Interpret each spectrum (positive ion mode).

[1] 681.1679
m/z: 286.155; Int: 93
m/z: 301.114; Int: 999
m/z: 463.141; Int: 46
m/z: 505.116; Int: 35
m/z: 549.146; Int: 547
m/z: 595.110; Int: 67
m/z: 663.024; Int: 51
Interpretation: Tentative formulas, best first: C34H30N2NaO12+ (82% of fragment height). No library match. RT = 3623 s Energy setting: 35.

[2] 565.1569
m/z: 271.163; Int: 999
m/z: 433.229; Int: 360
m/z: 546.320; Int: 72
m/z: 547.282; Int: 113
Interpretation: Tentative composition C26H29O14+. This scan alone may not settle the call. Much of the strong signal is not assigned to this ion. RT = 3656 s Energy setting: 35.

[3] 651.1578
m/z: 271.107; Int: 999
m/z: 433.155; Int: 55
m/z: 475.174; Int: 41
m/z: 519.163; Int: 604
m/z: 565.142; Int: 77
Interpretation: Ion formula C29H31O17+; adduct and structure open. This scan alone may not settle the call. Much of the strong signal is not assigned to this ion. RT = 3753 s Energy setting: 35.

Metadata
Listed for the study as a whole: Petroselinum crispum, blank sample
Mass spectrometer: LTQ-FT (Thermo Fisher Scientific)
This injection: tissue: shoot; cultivar: Paramount; organism: Petroselinum crispum
Title: LC-MS analysis of parsley
Accession: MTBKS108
